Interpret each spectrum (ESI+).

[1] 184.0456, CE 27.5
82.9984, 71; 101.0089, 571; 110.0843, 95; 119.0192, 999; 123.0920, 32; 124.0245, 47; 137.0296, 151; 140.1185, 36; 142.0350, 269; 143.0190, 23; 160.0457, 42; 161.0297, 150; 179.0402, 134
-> Probably not a sample metabolite as such: magnesium adduct ion, MgC6H10NO4+. (p = 0.63).

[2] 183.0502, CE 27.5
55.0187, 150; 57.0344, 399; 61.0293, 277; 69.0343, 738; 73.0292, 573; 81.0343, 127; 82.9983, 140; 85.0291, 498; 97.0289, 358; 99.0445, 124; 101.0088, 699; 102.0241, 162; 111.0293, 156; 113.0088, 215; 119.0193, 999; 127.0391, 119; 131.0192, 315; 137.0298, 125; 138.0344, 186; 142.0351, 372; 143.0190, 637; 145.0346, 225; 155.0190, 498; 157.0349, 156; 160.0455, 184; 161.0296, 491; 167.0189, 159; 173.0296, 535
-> Neutral losses: C2H4 to 155.0190.

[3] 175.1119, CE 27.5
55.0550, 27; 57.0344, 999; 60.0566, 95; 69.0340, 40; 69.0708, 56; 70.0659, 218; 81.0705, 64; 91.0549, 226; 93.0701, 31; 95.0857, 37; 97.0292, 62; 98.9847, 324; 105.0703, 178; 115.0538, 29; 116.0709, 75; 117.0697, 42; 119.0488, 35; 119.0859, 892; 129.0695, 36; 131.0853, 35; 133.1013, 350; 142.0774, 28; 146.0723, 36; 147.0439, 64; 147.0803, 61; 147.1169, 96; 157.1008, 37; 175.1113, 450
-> Neutral losses: C2H2O to 133.1013. Small ions: 147.1169 C11H15+, 147.0803 C10H11O+, 133.1013 C10H13+, 119.0859 C9H11+, 105.0703 C8H9+, 91.0549 C7H7+, 81.0705 C6H9+. Possible markers: 91.0549 (benzyl or tropylium).

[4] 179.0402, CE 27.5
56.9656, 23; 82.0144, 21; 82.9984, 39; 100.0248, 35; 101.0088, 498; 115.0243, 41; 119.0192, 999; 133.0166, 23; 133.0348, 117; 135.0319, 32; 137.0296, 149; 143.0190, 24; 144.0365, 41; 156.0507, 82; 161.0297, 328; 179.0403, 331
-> Neutral losses: H2O to 161.0297, C2H2O to 137.0296, CH2O2 to 133.0348, C2H4O2 to 119.0192.

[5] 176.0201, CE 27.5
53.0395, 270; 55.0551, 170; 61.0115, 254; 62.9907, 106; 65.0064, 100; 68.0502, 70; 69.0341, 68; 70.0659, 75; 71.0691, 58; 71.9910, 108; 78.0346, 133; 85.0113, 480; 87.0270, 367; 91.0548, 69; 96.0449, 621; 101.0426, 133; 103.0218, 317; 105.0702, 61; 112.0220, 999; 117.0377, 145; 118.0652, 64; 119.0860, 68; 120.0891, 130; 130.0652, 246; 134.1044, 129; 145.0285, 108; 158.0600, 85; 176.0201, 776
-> [M+H]+ of C6H9NOS2; best candidate, uncertain: 1-Methylsulfinylbutenyl isothiocyante, C[S+]([O-])C=CCCN=C=S. (p = 0.66).
Ranked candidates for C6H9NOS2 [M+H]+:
- 1-Methylsulfinylbutenyl isothiocyante, C[S+]([O-])C=CCCN=C=S: 0.66
- other: 0.34
Annotated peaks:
- 176.0201: precursor
- 117.0377: C5H9OS+
- 112.0220: C5H6NS+
- 103.0218: C4H7OS+
- 101.0426: C5H9S+
- 96.0449: C5H6NO+
- 87.0270: C4H7S+
- 85.0113: C4H5S+
- 78.0346: C5H4N+
- 71.9910: C2H2NS+
- 70.0659: C4H8N+
- 69.0341: C4H5O+
- 68.0502: C4H6N+
- 65.0064: CH5OS+
- 62.9907: CH3OS+
- 61.0115: C2H5S+
- 55.0551: C4H7+
- 53.0395: C4H5+

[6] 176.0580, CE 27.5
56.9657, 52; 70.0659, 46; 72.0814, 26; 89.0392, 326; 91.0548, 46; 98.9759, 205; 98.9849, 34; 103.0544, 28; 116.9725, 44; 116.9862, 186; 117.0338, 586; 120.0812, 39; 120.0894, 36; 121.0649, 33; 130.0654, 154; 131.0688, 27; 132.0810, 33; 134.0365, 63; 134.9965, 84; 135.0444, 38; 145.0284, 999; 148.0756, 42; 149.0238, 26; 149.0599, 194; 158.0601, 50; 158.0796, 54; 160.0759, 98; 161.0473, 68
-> Small ions: 130.0654 C9H8N+. Possible markers: 130.0654 (indole methylene).

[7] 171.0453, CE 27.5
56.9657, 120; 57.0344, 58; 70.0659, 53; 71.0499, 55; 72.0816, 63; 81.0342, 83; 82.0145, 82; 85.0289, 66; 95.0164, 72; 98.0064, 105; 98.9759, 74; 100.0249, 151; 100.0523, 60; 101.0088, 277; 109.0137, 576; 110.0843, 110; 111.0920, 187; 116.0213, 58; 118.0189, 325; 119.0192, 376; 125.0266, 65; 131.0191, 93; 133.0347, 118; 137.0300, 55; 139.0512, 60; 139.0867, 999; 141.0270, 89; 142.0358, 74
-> Unknown.

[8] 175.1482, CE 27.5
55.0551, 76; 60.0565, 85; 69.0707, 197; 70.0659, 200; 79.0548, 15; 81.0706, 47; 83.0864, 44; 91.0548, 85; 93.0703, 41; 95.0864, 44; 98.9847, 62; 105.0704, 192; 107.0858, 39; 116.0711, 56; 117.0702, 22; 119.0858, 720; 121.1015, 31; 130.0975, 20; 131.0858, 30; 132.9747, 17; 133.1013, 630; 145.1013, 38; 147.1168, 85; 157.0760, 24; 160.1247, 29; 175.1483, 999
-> Neutral losses: C2H4 to 147.1168, C3H6 to 133.1013, C4H8 to 119.0858. Small ions: 147.1168 C11H15+, 145.1013 C11H13+, 133.1013 C10H13+, 119.0858 C9H11+, 107.0858 C8H11+, 105.0704 C8H9+, 93.0703 C7H9+, 91.0548 C7H7+.

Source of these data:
Source given for the study: Coffea arabica
Instrument: Q Exactive
Project: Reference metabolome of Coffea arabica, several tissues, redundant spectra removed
